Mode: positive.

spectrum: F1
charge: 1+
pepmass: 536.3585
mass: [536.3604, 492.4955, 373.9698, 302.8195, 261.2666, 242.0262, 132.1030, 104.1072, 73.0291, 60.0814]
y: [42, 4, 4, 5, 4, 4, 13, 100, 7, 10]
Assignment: Small ions: 132.1030 C6H14NO2+, 104.1072 C5H14NO+, 73.0291 C3H5O2+, 60.0814 C3H10N+. Possible markers: 104.1072 (choline). RT = 558 s

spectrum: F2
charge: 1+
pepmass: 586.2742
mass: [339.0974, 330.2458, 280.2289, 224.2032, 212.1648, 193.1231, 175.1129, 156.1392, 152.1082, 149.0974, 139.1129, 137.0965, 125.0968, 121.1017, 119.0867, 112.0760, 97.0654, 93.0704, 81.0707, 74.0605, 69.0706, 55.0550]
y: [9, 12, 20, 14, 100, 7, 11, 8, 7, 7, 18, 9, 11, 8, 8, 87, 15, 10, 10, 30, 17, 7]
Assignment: Small ions: 156.1392 C9H18NO+, 152.1082 C9H14NO+, 149.0974 C10H13O+, 139.1129 C9H15O+, 125.0968 C8H13O+, 121.1017 C9H13+, 119.0867 C9H11+, 97.0654 C6H9O+, 93.0704 C7H9+, 81.0707 C6H9+, 74.0605 C3H8NO+, 69.0706 C5H9+, 55.0550 C4H7+. RT = 559 s

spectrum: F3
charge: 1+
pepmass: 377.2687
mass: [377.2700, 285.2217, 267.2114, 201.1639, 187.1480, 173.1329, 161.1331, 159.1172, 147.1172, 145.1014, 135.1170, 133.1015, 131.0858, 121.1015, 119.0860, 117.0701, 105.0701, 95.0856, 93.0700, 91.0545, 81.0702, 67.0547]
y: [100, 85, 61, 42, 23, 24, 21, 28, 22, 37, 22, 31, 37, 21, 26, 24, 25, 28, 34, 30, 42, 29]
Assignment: Likely the lipid MG 20:5 (C23H36O4, [M+H]+). (p = 0.72). RT = 560 s.
Annotated peaks: 377.2700 precursor; 285.2217 C20H29O+ (loss of C3H8O3); 267.2114 C20H27+; 201.1639 C15H21+; 187.1480 C14H19+; 173.1329 C13H17+; 161.1331 C12H17+; 159.1172 C12H15+; 147.1172 C11H15+; 145.1014 C11H13+; 135.1170 C10H15+; 133.1015 C10H13+; 131.0858 C10H11+; 121.1015 C9H13+; 119.0860 C9H11+; 117.0701 C9H9+; 105.0701 C8H9+; 95.0856 C7H11+; 93.0700 C7H9+; 91.0545 C7H7+; 81.0702 C6H9+; 67.0547 C5H7+

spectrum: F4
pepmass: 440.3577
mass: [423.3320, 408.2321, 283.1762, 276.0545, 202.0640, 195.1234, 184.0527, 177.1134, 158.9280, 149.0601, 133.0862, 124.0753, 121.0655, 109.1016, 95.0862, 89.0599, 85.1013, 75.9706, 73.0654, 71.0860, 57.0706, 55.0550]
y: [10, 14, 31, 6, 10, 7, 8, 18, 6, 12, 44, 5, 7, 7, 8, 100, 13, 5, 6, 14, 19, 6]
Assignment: Tentatively CCCCCCCCCCOCCOCCOCCOCCOCCOCCO or a related isomer (C22H46O7, [M+NH4]+). Class: Organooxygen compounds. (p = 0.60). RT = 562 s.
Candidates for C22H46O7 [M+NH4]+, with the chance of each: CCCCCCCCCCOCCOCCOCCOCCOCCOCCO, p=60%; CC(C)CCCCCCCOCCOCCOCCOCCOCCOCCO, p=6%; none of these, p=34%
Annotated peaks: 423.3320 C22H47O7+ (loss of NH3); 283.1762 C12H27O7+; 195.1234 C8H19O5+; 177.1134 C8H17O4+; 149.0601 C9H9O2+; 133.0862 C6H13O3+; 121.0655 C8H9O+; 109.1016 C8H13+; 95.0862 C7H11+; 89.0599 C4H9O2+; 85.1013 C6H13+; 73.0654 C4H9O+; 71.0860 C5H11+; 57.0706 C4H9+; 55.0550 C4H7+

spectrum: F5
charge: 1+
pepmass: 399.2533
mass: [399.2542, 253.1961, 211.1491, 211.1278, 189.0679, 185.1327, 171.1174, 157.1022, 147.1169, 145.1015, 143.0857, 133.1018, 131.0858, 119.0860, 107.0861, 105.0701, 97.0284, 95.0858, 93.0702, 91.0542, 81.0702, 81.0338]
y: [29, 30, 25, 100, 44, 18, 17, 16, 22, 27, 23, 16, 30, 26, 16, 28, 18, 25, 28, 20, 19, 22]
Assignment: Best ion formula, uncertain: C25H35O4+. (p = 0.63). RT = 564 s.
Annotated peaks: 399.2542 precursor; 253.1961 C19H25+; 211.1491 C16H19+; 185.1327 C14H17+; 171.1174 C13H15+; 157.1022 C12H13+; 147.1169 C11H15+; 145.1015 C11H13+; 143.0857 C11H11+; 133.1018 C10H13+; 131.0858 C10H11+; 119.0860 C9H11+; 107.0861 C8H11+; 105.0701 C8H9+; 97.0284 C5H5O2+; 95.0858 C7H11+; 93.0702 C7H9+; 91.0542 C7H7+; 81.0702 C6H9+; 81.0338 C5H5O+

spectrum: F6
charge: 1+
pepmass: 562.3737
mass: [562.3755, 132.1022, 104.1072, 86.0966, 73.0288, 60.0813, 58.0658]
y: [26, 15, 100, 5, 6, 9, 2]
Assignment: Tentatively LDGCC 22:6, CCC=CCC=CCC=CCC=CCC=CCC=CCCC(=O)OCC(O)COC(OCC[N+](C)(C)C)C(=O)[O-] or a related isomer (C32H51NO7, [M+H]+). (p = 0.65). RT = 565 s.
Candidates for C32H51NO7 [M+H]+, with the chance of each: LDGCC 22:6, CCC=CCC=CCC=CCC=CCC=CCC=CCCC(=O)OCC(O)COC(OCC[N+](C)(C)C)C(=O)[O-], p=65%; CCC=CCC=CCC=CCC=CCC=CCC=CCCC(=O)OC(CO)COC(OCC[N+](C)(C)C)C(=O)[O-] (in silico), p=3%; none of these, p=32%
Annotated peaks: 562.3755 precursor; 132.1022 C6H14NO2+; 104.1072 C5H14NO+; 86.0966 C5H12N+; 73.0288 C3H5O2+; 60.0813 C3H10N+

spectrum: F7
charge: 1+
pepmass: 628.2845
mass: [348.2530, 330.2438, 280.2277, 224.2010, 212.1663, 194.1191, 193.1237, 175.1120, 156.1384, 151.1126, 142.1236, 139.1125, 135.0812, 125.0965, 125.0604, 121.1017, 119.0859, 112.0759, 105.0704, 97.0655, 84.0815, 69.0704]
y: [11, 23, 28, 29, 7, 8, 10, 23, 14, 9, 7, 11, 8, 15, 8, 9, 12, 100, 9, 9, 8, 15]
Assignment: Small ions: 151.1126 C10H15O+, 142.1236 C8H16NO+, 139.1125 C9H15O+, 135.0812 C9H11O+, 125.0604 C7H9O2+, 121.1017 C9H13+, 119.0859 C9H11+, 105.0704 C8H9+, 97.0655 C6H9O+, 84.0815 C5H10N+, 69.0704 C5H9+. Formula candidates: C26H46NO16+ (score 0.12, explains 100%). RT = 567 s

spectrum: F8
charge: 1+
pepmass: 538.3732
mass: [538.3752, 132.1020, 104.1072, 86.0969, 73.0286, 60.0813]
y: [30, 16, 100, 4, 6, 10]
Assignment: Formula candidates: C30H52NO7+ (score 0.60, explains 93%). The first would be C30H51NO7 as [M+H]+. Under C30H52NO7+: fragments: 132.1020 C6H14NO2+, 104.1072 C5H14NO+, 73.0286 C3H5O2+, 60.0813 C3H10N+. RT = 567 s

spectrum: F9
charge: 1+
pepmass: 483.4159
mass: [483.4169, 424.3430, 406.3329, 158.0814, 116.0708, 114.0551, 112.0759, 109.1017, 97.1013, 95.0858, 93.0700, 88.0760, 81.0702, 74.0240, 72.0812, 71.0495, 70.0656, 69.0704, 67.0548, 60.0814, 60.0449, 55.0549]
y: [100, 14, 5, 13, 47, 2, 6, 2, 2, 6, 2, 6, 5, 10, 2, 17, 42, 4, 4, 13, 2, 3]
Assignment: Neutral losses: C3H9N to 424.3430. Formula candidates: C28H55N2O4+ (score 0.77, explains 100%). The first would be C28H54N2O4 as [M+H]+. Under C28H55N2O4+: assigned ions: 424.3430 C25H46NO4+, 406.3329 C25H44NO3+, 158.0814 C7H12NO3+, 116.0708 C5H10NO2+, 112.0759 C6H10NO+, 97.1013 C7H13+, 95.0858 C7H11+, 88.0760 C4H10NO+, 81.0702 C6H9+, 74.0240 C2H4NO2+, 71.0495 C4H7O+, 70.0656 C4H8N+, 69.0704 C5H9+, 67.0548 C5H7+, 60.0814 C3H10N+, 60.0449 C2H6NO+, 55.0549 C4H7+. RT = 568 s

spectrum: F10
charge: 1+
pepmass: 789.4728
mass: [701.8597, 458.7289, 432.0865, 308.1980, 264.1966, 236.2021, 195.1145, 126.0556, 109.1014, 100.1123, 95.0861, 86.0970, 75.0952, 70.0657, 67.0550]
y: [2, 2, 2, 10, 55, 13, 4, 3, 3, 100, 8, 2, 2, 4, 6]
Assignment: Small ions: 100.1123 C6H14N+, 95.0861 C7H11+, 67.0550 C5H7+. RT = 569 s

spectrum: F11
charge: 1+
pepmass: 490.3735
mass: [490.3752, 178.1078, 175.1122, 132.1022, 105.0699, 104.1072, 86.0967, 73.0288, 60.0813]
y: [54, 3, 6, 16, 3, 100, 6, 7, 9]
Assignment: Likely LDGCC 16:0, CCCCCCCCCCCCCCCC(=O)OCC(O)COC(OCC[N+](C)(C)C)C(=O)[O-] or a close isomer (C26H51NO7, [M+H]+). (p = 0.82). RT = 570 s.
Candidates for C26H51NO7 [M+H]+, with the chance of each: LDGCC 16:0, CCCCCCCCCCCCCCCC(=O)OCC(O)COC(OCC[N+](C)(C)C)C(=O)[O-], p=82%; none of these, p=18%
Annotated peaks: 490.3752 precursor; 175.1122 C12H15O+; 132.1022 C6H14NO2+; 104.1072 C5H14NO+; 86.0967 C5H12N+; 73.0288 C3H5O2+; 60.0813 C3H10N+

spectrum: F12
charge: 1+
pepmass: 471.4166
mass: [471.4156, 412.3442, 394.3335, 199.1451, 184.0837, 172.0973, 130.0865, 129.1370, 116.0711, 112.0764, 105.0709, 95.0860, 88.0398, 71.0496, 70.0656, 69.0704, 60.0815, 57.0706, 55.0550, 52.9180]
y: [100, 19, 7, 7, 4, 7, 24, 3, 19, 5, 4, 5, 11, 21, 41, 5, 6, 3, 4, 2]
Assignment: Neutral losses: C3H9N to 412.3442. Formula candidates: C27H55N2O4+ (score 0.64, explains 94%). The first would be C27H54N2O4 as [M+H]+. Under C27H55N2O4+: main product ions: 412.3442 C24H46NO4+, 394.3335 C24H44NO3+, 199.1451 C10H19N2O2+, 172.0973 C8H14NO3+, 130.0865 C6H12NO2+, 116.0711 C5H10NO2+, 112.0764 C6H10NO+, 105.0709 C8H9+, 95.0860 C7H11+, 88.0398 C3H6NO2+, 71.0496 C4H7O+, 70.0656 C4H8N+, 69.0704 C5H9+, 60.0815 C3H10N+, 57.0706 C4H9+, 55.0550 C4H7+. RT = 571 s

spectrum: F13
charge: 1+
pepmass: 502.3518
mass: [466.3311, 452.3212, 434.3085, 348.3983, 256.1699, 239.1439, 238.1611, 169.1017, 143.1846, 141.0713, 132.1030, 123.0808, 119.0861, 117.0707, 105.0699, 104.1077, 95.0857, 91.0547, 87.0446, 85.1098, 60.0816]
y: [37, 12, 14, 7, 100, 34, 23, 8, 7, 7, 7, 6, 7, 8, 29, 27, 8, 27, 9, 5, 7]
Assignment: Neutral losses: 2 H2O to 466.3311. Small ions: 169.1017 C13H13+, 132.1030 C6H14NO2+, 119.0861 C9H11+, 117.0707 C9H9+, 105.0699 C8H9+, 104.1077 C5H14NO+, 95.0857 C7H11+, 91.0547 C7H7+, 87.0446 C4H7O2+, 60.0816 C3H10N+. Possible markers: 104.1077 (choline), 91.0547 (benzyl or tropylium). Formula candidates: C30H48NO5+ (score 0.42, explains 80%). RT = 572 s

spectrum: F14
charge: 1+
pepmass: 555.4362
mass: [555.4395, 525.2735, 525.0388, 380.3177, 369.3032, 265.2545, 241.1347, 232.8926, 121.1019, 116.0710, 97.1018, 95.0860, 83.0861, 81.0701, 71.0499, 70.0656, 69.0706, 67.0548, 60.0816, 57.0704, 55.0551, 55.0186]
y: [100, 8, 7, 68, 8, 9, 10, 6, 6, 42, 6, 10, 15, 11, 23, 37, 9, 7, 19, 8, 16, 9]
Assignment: Small ions: 121.1019 C9H13+, 116.0710 C5H10NO2+, 97.1018 C7H13+, 95.0860 C7H11+, 83.0861 C6H11+, 81.0701 C6H9+, 71.0499 C4H7O+, 70.0656 C4H8N+, 69.0706 C5H9+, 67.0548 C5H7+, 60.0816 C3H10N+, 57.0704 C4H9+, 55.0551 C4H7+, 55.0186 C3H3O+. Possible markers: 70.0656 (proline immonium). Formula candidates: C31H59N2O6+ (score 0.31, explains 89%). RT = 574 s

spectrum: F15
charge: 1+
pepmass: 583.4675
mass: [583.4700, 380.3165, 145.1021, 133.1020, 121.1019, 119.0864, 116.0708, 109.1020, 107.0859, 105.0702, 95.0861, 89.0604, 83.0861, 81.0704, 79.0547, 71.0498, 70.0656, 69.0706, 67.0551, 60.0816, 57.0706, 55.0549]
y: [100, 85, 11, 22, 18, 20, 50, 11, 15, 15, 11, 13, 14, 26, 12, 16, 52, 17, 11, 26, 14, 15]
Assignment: Small ions: 145.1021 C11H13+, 133.1020 C10H13+, 121.1019 C9H13+, 119.0864 C9H11+, 116.0708 C5H10NO2+, 109.1020 C8H13+, 107.0859 C8H11+, 105.0702 C8H9+, 95.0861 C7H11+, 89.0604 C4H9O2+, 83.0861 C6H11+, 81.0704 C6H9+, 79.0547 C6H7+, 71.0498 C4H7O+, 70.0656 C4H8N+, 69.0706 C5H9+, 67.0551 C5H7+, 60.0816 C3H10N+, 57.0706 C4H9+, 55.0549 C4H7+. Possible markers: 89.0604 (polyethylene glycol unit), 70.0656 (proline immonium). Formula candidates: C33H63N2O6+ (score 0.15, explains 100%). RT = 575 s

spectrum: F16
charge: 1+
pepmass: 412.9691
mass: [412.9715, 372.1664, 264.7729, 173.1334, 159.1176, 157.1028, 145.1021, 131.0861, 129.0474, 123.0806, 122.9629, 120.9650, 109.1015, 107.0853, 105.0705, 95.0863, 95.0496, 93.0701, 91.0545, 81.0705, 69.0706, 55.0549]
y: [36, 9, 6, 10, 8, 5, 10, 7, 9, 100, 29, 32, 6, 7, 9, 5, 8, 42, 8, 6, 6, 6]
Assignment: Small ions: 173.1334 C13H17+, 159.1176 C12H15+, 145.1021 C11H13+, 131.0861 C10H11+, 109.1015 C8H13+, 107.0853 C8H11+, 105.0705 C8H9+, 95.0863 C7H11+, 95.0496 C6H7O+, 93.0701 C7H9+, 91.0545 C7H7+, 81.0705 C6H9+, 69.0706 C5H9+, 55.0549 C4H7+. RT = 575 s

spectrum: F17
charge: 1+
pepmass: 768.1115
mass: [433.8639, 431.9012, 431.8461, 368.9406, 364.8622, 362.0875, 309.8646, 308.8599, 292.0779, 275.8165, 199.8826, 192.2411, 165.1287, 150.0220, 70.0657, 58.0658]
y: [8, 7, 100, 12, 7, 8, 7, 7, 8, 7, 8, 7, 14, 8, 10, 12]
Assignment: Small ions: 165.1287 C11H17O+, 70.0657 C4H8N+, 58.0658 C3H8N+. RT = 576 s

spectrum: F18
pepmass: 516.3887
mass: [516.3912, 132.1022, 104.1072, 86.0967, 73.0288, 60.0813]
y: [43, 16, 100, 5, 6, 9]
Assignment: Tentatively LDGCC 18:1, CCCCCCCCC=CCCCCCCCC(=O)OCC(O)COC(OCC[N+](C)(C)C)C(=O)[O-] or a related isomer (C28H53NO7, [M+H]+). (p = 0.63). RT = 577 s.
Candidates for C28H53NO7 [M+H]+, with the chance of each: LDGCC 18:1, CCCCCCCCC=CCCCCCCCC(=O)OCC(O)COC(OCC[N+](C)(C)C)C(=O)[O-], p=63%; none of these, p=37%
Annotated peaks: 516.3912 precursor; 132.1022 C6H14NO2+; 104.1072 C5H14NO+; 86.0967 C5H12N+; 73.0288 C3H5O2+; 60.0813 C3H10N+

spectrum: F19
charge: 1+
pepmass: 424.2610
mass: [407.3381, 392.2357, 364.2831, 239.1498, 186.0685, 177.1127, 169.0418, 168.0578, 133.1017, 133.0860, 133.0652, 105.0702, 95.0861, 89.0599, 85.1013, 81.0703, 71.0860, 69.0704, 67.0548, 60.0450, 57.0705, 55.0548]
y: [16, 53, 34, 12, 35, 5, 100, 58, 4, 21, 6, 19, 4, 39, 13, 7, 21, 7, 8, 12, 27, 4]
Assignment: Tentatively Malyngamide K, CCCCCCCC(CC=CCCC(=O)NCC(=CCl)C1=CCCCC1=O)OC or a related isomer (C24H38ClNO3, [M+H]+). Class: Organooxygen compounds. (p = 0.57). RT = 578 s.
Candidates for C24H38ClNO3 [M+H]+, with the chance of each: Malyngamide K, CCCCCCCC(CC=CCCC(=O)NCC(=CCl)C1=CCCCC1=O)OC, p=57%; CCCCCCCC(CC=CCNC(=O)CCC(=CCl)C1=CCCCC1=O)OC, p=6%; none of these, p=37%
Annotated peaks: 392.2357 C23H35ClNO2+ (loss of CH4O); 186.0685 C9H13ClNO+; 169.0418 C9H10ClO+; 168.0578 C9H11ClN+; 133.1017 C10H13+; 133.0652 C9H9O+; 105.0702 C8H9+; 95.0861 C7H11+; 85.1013 C6H13+; 81.0703 C6H9+; 71.0860 C5H11+; 69.0704 C5H9+; 67.0548 C5H7+; 60.0450 C2H6NO+; 57.0705 C4H9+

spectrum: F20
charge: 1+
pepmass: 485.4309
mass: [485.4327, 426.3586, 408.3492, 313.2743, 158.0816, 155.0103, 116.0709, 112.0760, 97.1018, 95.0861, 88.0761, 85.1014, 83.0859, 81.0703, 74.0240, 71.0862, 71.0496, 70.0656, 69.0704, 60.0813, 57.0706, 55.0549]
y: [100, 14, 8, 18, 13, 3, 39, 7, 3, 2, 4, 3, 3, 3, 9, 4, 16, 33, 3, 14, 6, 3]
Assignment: Neutral losses: C3H9N to 426.3586. Formula candidates: C28H57N2O4+ (score 0.69, explains 97%). Under C28H57N2O4+: peaks explained: 426.3586 C25H48NO4+, 408.3492 C25H46NO3+, 313.2743 C19H37O3+, 158.0816 C7H12NO3+, 116.0709 C5H10NO2+, 112.0760 C6H10NO+, 97.1018 C7H13+, 95.0861 C7H11+, 88.0761 C4H10NO+, 85.1014 C6H13+, 83.0859 C6H11+, 81.0703 C6H9+, 74.0240 C2H4NO2+, 71.0862 C5H11+, 71.0496 C4H7O+, 70.0656 C4H8N+, 69.0704 C5H9+, 60.0813 C3H10N+, 57.0706 C4H9+, 55.0549 C4H7+. RT = 579 s

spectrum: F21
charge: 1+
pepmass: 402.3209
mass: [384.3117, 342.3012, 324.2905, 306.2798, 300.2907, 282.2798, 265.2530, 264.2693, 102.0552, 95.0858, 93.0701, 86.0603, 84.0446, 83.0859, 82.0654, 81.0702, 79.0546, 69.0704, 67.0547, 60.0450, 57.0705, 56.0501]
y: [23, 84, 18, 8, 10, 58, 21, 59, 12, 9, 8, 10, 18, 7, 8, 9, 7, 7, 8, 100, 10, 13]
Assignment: Tentatively CCCCCCCCCCCCCCC(OC(C)=O)C(O)C(CO)NC(C)=O or a related isomer (C22H43NO5, [M+H]+). (p = 0.51). RT = 580 s.
Candidates for C22H43NO5 [M+H]+, with the chance of each: CCCCCCCCCCCCCCC(OC(C)=O)C(O)C(CO)NC(C)=O, p=17%; CCCCCCCCCCCCCCC(O)C(OC(C)=O)C(CO)NC(C)=O, p=10%; [(2R,3S,4R)-2-acetamido-3,4-dihydroxyoctadecyl] acetate, CCCCCCCCCCCCCCC(O)C(O)C(COC(C)=O)NC(C)=O, p=8%; none of these, p=65%
Annotated peaks: 384.3117 C22H42NO4+ (loss of H2O); 342.3012 C20H40NO3+ (loss of C2H4O2); 324.2905 C20H38NO2+ (loss of C2H6O3); 306.2798 C20H36NO+ (loss of C2H8O4); 300.2907 C18H38NO2+; 282.2798 C18H36NO+; 265.2530 C18H33O+; 264.2693 C18H34N+; 102.0552 C4H8NO2+; 95.0858 C7H11+; 93.0701 C7H9+; 86.0603 C4H8NO+; 84.0446 C4H6NO+; 83.0859 C6H11+; 82.0654 C5H8N+; 81.0702 C6H9+; 79.0546 C6H7+; 69.0704 C5H9+; 67.0547 C5H7+; 60.0450 C2H6NO+; 57.0705 C4H9+; 56.0501 C3H6N+

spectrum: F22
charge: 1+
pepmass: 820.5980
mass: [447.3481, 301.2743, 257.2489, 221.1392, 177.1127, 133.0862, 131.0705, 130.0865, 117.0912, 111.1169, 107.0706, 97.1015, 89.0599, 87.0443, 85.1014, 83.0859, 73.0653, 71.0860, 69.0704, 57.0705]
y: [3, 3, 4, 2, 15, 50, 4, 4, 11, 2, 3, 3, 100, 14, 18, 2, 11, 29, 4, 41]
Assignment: Likely formula C40H82O15 ([M+NH4]+, ion C40H86NO15+). (p = 0.88). RT = 582 s.
Candidates for C40H82O15 [M+NH4]+, with the chance of each: CCCCCCCCCCCCOCCOCCOCCOCCOCCOCCOCCOCCOCCOCCOCCOCCOCCOCCO, p=42%; none of these, p=58%
Annotated peaks: 257.2489 C16H33O2+; 177.1127 C8H17O4+; 133.0862 C6H13O3+; 117.0912 C6H13O2+; 89.0599 C4H9O2+; 87.0443 C4H7O2+; 85.1014 C6H13+; 73.0653 C4H9O+; 71.0860 C5H11+; 69.0704 C5H9+; 57.0705 C4H9+

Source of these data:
Source: Cyanobacteria
MS platform: Q Exactive
Study design: Extracts and fractions of a cyanobacterium (strain 2286) were analysed by LC-MS/MS on a Q Exactive to benchmark data-dependent acquisition settings. Runs include crude extract, SPE fractions, and solvent blanks.
This injection: extract: crude extract
Data set: Cyanobacteria 2286 metabolomics on Q Exactive
Keywords: Cyanobacteria
Repository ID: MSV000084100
